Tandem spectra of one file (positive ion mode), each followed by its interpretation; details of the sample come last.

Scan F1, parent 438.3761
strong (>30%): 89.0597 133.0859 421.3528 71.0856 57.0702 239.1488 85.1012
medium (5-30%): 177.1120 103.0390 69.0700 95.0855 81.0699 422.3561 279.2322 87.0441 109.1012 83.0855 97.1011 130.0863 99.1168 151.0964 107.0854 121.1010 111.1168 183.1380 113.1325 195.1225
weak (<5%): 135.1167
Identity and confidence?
Low-mass fragments fit 151.0964 C6H15O4+, 133.0859 C6H13O3+, 130.0863 C6H12NO2+, 121.1010 C9H13+, 113.1325 C8H17+, 111.1168 C8H15+, 109.1012 C8H13+, 107.0854 C8H11+, 103.0390 C4H7O3+, 99.1168 C7H15+, 97.1011 C7H13+, 95.0855 C7H11+, 89.0597 C4H9O2+, 87.0441 C4H7O2+, 85.1012 C6H13+, 83.0855 C6H11+, 81.0699 C6H9+, 71.0856 C5H11+, 69.0700 C5H9+, 57.0702 C4H9+. It comes off at 7.2 min.

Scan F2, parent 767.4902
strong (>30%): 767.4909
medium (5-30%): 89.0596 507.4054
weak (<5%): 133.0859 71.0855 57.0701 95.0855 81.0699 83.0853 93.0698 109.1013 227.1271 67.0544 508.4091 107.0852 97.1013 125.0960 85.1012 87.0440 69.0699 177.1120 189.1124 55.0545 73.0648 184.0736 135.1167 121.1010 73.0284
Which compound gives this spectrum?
Low-mass fragments fit 135.1167 C10H15+, 133.0859 C6H13O3+, 125.0960 C8H13O+, 121.1010 C9H13+, 109.1013 C8H13+, 107.0852 C8H11+, 97.1013 C7H13+, 95.0855 C7H11+, 93.0698 C7H9+, 89.0596 C4H9O2+, 87.0440 C4H7O2+, 85.1012 C6H13+, 83.0853 C6H11+, 81.0699 C6H9+, 73.0648 C4H9O+, 73.0284 C3H5O2+, 71.0855 C5H11+, 69.0699 C5H9+, 67.0544 C5H7+, 57.0701 C4H9+, 55.0545 C4H7+. It comes off at 7.6 min.

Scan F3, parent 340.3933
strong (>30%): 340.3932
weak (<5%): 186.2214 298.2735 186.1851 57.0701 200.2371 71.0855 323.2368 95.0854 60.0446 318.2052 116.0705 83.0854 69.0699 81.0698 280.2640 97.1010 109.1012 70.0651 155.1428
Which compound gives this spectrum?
Ion formula probably C23H50N+. It comes off at 7.6 min.

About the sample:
Source given for the study: built environment
Instrument: Q Exactive
Setting: teaching building
Material: metal surface swab
Method: C18 positive ESI Q Exactive Plus
Surface location: water_fountain
Extract: 50% ethanol
Data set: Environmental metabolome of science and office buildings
